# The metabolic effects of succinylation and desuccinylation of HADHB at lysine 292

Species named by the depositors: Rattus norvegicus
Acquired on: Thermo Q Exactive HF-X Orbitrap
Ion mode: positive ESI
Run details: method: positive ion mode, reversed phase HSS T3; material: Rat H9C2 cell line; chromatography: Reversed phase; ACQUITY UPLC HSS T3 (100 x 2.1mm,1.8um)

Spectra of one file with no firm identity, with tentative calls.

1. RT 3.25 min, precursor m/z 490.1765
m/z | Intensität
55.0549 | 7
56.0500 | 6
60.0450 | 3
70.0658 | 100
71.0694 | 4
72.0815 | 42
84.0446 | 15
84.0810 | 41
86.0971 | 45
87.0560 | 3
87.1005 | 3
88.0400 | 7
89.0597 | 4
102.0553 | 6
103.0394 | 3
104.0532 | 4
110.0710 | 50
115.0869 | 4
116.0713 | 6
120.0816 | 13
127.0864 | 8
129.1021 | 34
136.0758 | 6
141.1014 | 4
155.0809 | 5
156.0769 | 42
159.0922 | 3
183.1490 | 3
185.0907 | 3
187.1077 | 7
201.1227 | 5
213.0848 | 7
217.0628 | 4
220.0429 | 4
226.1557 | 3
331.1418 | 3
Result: Fragments with one fitting formula: 156.0769 C6H10N3O2+, 120.0816 C8H10N+, 116.0713 C5H10NO2+, 102.0553 C4H8NO2+, 88.0400 C3H6NO2+, 86.0971 C5H12N+, 84.0810 C5H10N+, 84.0446 C4H6NO+, 72.0815 C4H10N+, 70.0658 C4H8N+, 56.0500 C3H6N+, 55.0549 C4H7+.

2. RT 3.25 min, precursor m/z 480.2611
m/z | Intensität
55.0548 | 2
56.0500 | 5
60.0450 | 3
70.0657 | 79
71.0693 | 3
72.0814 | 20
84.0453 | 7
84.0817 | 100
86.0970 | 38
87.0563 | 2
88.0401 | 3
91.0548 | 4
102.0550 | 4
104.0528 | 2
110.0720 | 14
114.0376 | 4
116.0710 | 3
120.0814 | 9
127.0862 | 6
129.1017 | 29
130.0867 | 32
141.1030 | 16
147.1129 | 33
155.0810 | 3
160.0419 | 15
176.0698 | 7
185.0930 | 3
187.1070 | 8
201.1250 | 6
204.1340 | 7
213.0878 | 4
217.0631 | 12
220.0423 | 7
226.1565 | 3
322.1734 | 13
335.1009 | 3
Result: Fragments with one fitting formula: 147.1129 C6H15N2O2+, 141.1030 C7H13N2O+, 130.0867 C6H12NO2+, 120.0814 C8H10N+, 110.0720 C5H8N3+, 86.0970 C5H12N+, 84.0817 C5H10N+, 84.0453 C4H6NO+, 72.0814 C4H10N+, 70.0657 C4H8N+.

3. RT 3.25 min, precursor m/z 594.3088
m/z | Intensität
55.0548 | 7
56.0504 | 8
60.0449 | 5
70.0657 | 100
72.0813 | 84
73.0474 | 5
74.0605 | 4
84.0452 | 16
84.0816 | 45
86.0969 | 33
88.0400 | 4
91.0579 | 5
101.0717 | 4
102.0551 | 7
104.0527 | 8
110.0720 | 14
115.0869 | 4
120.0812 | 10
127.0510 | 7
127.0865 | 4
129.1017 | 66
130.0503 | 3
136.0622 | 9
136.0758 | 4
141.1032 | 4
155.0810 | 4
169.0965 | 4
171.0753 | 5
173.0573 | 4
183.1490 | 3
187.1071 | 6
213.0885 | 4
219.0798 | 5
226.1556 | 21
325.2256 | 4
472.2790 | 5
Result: Fragments with one fitting formula: 136.0622 C5H6N5+, 127.0510 C5H7N2O2+, 120.0812 C8H10N+, 110.0720 C5H8N3+, 102.0551 C4H8NO2+, 86.0969 C5H12N+, 84.0816 C5H10N+, 84.0452 C4H6NO+, 72.0813 C4H10N+, 70.0657 C4H8N+, 60.0449 C2H6NO+, 55.0548 C4H7+.

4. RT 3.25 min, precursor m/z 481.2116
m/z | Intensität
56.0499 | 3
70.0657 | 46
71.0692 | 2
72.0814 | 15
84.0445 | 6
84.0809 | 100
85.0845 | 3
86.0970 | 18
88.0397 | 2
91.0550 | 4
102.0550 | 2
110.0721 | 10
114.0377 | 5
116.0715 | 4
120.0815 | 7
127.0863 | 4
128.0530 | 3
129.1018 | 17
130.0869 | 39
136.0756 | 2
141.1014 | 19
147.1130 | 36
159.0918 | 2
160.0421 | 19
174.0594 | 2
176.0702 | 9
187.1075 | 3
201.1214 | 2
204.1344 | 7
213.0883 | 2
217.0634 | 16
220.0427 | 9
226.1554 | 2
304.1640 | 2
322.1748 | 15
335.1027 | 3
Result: Fragments with one fitting formula: 147.1130 C6H15N2O2+, 130.0869 C6H12NO2+, 120.0815 C8H10N+, 110.0721 C5H8N3+, 86.0970 C5H12N+, 84.0809 C5H10N+, 84.0445 C4H6NO+, 72.0814 C4H10N+, 70.0657 C4H8N+.

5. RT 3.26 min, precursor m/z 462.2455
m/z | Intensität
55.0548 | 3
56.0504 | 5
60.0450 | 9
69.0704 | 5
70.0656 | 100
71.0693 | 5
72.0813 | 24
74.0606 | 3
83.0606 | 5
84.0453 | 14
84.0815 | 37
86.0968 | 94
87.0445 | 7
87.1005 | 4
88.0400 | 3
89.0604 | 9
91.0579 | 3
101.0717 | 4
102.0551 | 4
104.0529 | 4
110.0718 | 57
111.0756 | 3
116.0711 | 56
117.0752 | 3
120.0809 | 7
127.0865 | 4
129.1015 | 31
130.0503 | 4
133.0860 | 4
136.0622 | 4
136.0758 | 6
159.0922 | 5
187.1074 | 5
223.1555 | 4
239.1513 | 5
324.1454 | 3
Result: Fragments with one fitting formula: 120.0809 C8H10N+, 116.0711 C5H10NO2+, 110.0718 C5H8N3+, 89.0604 C4H9O2+, 87.0445 C4H7O2+, 86.0968 C5H12N+, 84.0815 C5H10N+, 84.0453 C4H6NO+, 72.0813 C4H10N+, 70.0656 C4H8N+, 60.0450 C2H6NO+.

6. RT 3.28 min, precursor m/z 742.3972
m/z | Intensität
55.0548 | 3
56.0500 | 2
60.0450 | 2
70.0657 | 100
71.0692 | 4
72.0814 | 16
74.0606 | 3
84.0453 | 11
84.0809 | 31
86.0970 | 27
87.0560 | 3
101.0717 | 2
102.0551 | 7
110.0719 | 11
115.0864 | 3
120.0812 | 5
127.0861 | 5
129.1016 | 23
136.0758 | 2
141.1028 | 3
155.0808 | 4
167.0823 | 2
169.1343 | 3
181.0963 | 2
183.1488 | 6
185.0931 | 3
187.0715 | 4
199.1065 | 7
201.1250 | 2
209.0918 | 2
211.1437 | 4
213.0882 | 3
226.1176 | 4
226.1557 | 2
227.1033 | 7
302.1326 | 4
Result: Best ion formula, uncertain: C33H56N7O12+. This spectrum alone may not be enough to confirm it.
Ranked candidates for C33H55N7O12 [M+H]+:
- CCC(C)C(NC(=O)C(CCC(=O)O)NC(=O)CNC(=O)C1CCCN1C(=O)C(N)C(C)C)C(=O)NC(C(=O)NC(CCC(=O)O)C(=O)O)C(C)C 15%
- none of these 85%
Annotated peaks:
- 70.0657 C4H8N+
- 72.0814 C4H10N+
- 84.0453 C4H6NO+
- 84.0809 C5H10N+
- 86.0970 C5H12N+
- 102.0551 C4H8NO2+
- 110.0719 C5H8N3+
- 120.0812 C8H10N+
- 187.0715 C7H11N2O4+
- 227.1033 C10H15N2O4+

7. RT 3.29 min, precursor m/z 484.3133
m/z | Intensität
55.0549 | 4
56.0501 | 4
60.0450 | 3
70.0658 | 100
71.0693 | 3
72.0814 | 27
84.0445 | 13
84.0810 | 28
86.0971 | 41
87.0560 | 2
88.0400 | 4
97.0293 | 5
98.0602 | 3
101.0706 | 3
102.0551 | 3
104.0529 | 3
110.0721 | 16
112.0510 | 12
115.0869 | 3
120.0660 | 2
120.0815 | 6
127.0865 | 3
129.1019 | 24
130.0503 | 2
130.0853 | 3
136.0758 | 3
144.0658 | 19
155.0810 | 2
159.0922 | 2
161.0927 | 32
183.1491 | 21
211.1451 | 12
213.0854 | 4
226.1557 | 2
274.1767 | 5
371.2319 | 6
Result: C23H42N5O6+; most likely C23H41N5O6 as [M+H]+. No structure assigned.
Ranked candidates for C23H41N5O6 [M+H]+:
- CCC(C)C(NC(=O)C(C)NC(=O)C1CCCN1)C(=O)NC(C(=O)NC(C)C(=O)O)C(C)CC (in silico) 12%
- CC(C)CC(N)C(=O)N1CCCC1C(=O)NC(C)C(=O)NC(CC(C)C)C(=O)NC(C)C(=O)O (in silico) 3%
- none of these 85%
Annotated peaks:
- 70.0658 C4H8N+
- 72.0814 C4H10N+
- 84.0445 C4H6NO+
- 84.0810 C5H10N+
- 86.0971 C5H12N+
- 97.0293 C5H5O2+
- 110.0721 C5H8N3+
- 112.0510 C4H6N3O+
- 120.0815 C8H10N+
- 129.1019 C6H13N2O+
- 144.0658 C6H10NO3+
- 161.0927 C6H13N2O3+
- 183.1491 C10H19N2O+
- 211.1451 C11H19N2O2+
- 274.1767 C12H24N3O4+

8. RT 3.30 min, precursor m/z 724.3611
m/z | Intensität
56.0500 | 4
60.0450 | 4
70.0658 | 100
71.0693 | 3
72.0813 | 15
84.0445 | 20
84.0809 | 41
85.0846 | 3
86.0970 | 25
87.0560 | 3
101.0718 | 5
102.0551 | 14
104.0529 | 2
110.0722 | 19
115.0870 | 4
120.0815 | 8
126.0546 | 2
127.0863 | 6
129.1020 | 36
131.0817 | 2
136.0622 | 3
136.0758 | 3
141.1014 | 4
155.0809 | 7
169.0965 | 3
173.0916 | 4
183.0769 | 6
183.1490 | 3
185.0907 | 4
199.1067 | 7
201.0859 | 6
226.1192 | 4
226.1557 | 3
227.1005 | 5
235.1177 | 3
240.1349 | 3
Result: Fragments with one fitting formula: 120.0815 C8H10N+, 102.0551 C4H8NO2+, 86.0970 C5H12N+, 84.0809 C5H10N+, 84.0445 C4H6NO+, 72.0813 C4H10N+, 70.0658 C4H8N+.

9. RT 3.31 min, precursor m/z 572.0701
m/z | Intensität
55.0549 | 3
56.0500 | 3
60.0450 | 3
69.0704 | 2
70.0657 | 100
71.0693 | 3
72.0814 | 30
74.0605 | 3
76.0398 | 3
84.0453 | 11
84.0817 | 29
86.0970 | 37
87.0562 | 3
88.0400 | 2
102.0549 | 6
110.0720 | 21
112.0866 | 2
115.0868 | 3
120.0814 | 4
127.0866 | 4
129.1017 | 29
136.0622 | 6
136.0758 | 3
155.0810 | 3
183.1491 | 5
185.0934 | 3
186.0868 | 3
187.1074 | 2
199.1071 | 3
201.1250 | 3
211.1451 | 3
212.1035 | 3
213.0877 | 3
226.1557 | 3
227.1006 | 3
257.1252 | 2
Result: Fragments with one fitting formula: 136.0622 C5H6N5+, 110.0720 C5H8N3+, 102.0549 C4H8NO2+, 86.0970 C5H12N+, 84.0453 C4H6NO+, 72.0814 C4H10N+, 70.0657 C4H8N+.

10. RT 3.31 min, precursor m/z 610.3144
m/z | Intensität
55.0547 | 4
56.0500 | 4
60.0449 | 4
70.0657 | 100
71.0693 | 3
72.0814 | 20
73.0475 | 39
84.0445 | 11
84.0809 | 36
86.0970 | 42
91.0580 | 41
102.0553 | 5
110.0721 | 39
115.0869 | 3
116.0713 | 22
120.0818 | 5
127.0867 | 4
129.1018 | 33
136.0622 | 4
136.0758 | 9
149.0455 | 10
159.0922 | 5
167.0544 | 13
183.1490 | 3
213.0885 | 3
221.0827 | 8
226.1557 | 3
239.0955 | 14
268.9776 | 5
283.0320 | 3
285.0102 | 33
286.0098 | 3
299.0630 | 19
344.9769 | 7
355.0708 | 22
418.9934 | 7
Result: Fragments with one fitting formula: 149.0455 C5H9O5+, 120.0818 C8H10N+, 116.0713 C5H10NO2+, 110.0721 C5H8N3+, 86.0970 C5H12N+, 84.0809 C5H10N+, 84.0445 C4H6NO+, 72.0814 C4H10N+, 70.0657 C4H8N+.

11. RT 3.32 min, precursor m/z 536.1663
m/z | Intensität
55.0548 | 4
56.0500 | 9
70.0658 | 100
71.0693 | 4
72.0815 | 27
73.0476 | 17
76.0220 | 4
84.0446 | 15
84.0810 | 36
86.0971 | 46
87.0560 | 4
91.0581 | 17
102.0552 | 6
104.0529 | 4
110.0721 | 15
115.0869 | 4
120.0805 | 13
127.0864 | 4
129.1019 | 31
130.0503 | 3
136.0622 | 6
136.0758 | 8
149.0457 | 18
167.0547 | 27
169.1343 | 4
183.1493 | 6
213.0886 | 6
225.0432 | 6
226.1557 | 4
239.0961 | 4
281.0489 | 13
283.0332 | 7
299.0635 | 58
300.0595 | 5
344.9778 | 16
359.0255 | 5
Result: Fragments with one fitting formula: 136.0622 C5H6N5+, 110.0721 C5H8N3+, 102.0552 C4H8NO2+, 86.0971 C5H12N+, 84.0810 C5H10N+, 84.0446 C4H6NO+, 72.0815 C4H10N+, 70.0658 C4H8N+, 56.0500 C3H6N+.

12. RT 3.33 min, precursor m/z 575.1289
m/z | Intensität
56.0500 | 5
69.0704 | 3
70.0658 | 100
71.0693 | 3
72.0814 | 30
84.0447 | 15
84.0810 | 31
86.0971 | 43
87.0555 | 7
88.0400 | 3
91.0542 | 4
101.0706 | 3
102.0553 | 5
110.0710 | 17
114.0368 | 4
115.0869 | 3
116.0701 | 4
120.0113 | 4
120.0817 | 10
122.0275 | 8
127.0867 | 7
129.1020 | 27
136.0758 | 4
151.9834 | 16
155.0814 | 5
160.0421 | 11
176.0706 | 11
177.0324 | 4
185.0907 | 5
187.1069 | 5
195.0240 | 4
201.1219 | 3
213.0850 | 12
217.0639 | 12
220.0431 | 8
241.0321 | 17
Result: Fragments with one fitting formula: 127.0867 C6H11N2O+, 120.0817 C8H10N+, 87.0555 C3H7N2O+, 86.0971 C5H12N+, 84.0810 C5H10N+, 84.0447 C4H6NO+, 72.0814 C4H10N+, 70.0658 C4H8N+, 56.0500 C3H6N+.

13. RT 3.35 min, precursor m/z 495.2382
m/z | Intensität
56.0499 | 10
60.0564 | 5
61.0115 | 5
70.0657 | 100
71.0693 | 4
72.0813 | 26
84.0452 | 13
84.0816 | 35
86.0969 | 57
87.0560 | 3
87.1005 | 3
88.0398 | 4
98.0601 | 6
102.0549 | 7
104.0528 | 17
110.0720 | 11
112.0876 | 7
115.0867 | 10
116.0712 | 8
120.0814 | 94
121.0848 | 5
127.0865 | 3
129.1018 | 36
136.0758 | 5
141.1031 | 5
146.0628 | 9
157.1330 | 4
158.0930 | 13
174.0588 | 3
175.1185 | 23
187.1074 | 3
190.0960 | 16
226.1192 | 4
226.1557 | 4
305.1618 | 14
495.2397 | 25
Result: C22H35N6O5S+; most likely C22H34N6O5S as [M+H]+. No structure assigned.
Ranked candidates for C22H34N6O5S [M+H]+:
- CSCCC(NC(C)=O)C(=O)NC(Cc1ccccc1)C(=O)NC(CCCNC(=N)N)C(=O)O (in silico) 17%
- none of these 83%
Annotated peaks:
- 56.0499 C3H6N+
- 61.0115 C2H5S+
- 70.0657 C4H8N+
- 72.0813 C4H10N+
- 84.0452 C4H6NO+
- 84.0816 C5H10N+
- 86.0969 C5H12N+
- 88.0398 C3H6NO2+
- 98.0601 C5H8NO+
- 102.0549 C4H8NO2+
- 104.0528 C4H10NS+
- 110.0720 C5H8N3+
- 112.0876 C5H10N3+
- 115.0867 C5H11N2O+
- 116.0712 C5H10NO2+
- 120.0814 C8H10N+
- 136.0758 C8H10NO+
- 141.1031 C7H13N2O+
- 158.0930 C6H12N3O2+
- 305.1618 C15H21N4O3+
- 495.2397 C22H35N6O5S+ precursor

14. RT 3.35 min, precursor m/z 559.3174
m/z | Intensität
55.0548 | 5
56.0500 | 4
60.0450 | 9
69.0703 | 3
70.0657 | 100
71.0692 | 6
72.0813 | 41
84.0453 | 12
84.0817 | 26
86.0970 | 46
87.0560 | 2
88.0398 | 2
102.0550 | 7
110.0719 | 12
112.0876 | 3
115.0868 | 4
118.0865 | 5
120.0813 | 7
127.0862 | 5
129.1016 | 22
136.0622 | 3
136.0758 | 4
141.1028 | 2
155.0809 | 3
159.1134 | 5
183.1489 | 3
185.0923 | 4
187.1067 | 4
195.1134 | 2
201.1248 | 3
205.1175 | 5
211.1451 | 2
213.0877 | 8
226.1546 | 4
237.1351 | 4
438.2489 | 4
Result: Fragments with one fitting formula: 120.0813 C8H10N+, 118.0865 C5H12NO2+, 110.0719 C5H8N3+, 102.0550 C4H8NO2+, 86.0970 C5H12N+, 84.0817 C5H10N+, 84.0453 C4H6NO+, 72.0813 C4H10N+, 70.0657 C4H8N+, 60.0450 C2H6NO+, 55.0548 C4H7+.

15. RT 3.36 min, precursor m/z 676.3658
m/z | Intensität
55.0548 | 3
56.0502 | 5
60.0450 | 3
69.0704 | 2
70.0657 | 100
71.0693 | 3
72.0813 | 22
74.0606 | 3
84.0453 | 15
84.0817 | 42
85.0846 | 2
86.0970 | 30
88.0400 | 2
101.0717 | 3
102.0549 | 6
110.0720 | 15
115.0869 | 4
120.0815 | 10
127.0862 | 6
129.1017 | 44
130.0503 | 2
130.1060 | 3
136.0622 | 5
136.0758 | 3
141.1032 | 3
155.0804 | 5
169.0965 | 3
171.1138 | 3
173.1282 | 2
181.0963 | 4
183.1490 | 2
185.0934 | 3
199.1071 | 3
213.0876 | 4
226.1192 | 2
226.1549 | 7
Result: Fragments with one fitting formula: 136.0622 C5H6N5+, 120.0815 C8H10N+, 110.0720 C5H8N3+, 102.0549 C4H8NO2+, 86.0970 C5H12N+, 84.0817 C5H10N+, 84.0453 C4H6NO+, 72.0813 C4H10N+, 70.0657 C4H8N+, 56.0502 C3H6N+.

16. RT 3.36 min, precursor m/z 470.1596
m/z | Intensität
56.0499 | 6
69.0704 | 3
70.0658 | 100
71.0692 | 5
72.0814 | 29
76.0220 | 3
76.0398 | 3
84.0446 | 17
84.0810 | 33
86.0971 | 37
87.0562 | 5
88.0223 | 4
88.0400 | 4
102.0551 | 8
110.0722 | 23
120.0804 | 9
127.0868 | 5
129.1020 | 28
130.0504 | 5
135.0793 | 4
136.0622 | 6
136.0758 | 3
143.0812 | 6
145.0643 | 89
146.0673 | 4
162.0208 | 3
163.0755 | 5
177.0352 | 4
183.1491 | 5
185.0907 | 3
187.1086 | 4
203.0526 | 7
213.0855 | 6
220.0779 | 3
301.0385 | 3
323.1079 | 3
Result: Fragments with one fitting formula: 136.0622 C5H6N5+, 130.0504 C5H8NO3+, 102.0551 C4H8NO2+, 86.0971 C5H12N+, 84.0810 C5H10N+, 84.0446 C4H6NO+, 72.0814 C4H10N+, 70.0658 C4H8N+, 56.0499 C3H6N+.
